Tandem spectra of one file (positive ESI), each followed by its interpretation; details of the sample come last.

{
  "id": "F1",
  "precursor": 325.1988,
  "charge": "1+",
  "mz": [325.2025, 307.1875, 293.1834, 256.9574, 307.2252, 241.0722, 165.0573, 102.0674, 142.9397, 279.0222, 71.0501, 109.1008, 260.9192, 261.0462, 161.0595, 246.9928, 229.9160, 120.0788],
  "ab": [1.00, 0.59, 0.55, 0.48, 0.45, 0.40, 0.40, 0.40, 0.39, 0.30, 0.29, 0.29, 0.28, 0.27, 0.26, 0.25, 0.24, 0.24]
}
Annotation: Ion formula probably C18H29O5+. The call may need more than this one scan. Some main peaks are unassigned, so the spectrum may be mixed. Eluted at 14.2 min.

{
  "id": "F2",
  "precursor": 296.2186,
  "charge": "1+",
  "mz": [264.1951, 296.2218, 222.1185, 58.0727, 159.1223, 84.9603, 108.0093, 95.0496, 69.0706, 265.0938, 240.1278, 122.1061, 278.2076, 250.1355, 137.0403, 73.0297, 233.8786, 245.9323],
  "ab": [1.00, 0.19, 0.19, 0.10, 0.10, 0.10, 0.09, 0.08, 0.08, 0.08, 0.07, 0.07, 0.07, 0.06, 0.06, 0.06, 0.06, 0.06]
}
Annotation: Ranked ion formulas (unconfirmed): C17H30NO3+ (38% of fragment height). Eluted at 14.1 min.

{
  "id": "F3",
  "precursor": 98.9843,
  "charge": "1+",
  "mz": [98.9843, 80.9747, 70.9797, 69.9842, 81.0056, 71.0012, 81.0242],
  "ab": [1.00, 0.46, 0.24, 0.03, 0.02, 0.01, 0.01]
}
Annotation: Likely inorganic or metal-containing ion. Estimated probability 0.80. Eluted at 14.2 min.

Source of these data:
Species: Mus musculus
Instrument: 6545 Q-TOF LC/MS
Study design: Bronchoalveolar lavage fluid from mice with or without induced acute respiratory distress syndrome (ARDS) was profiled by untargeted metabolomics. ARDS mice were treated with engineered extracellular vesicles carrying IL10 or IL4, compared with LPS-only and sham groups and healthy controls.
Extract: chloroform-methanol-water (1:3:1)
Latitude and longitude as deposited: 40.00 N, 83.02 W
Health: ARDS model
Material: bronchoalveolar lavage fluid
Treatment: sham (no EV treatment)
Project: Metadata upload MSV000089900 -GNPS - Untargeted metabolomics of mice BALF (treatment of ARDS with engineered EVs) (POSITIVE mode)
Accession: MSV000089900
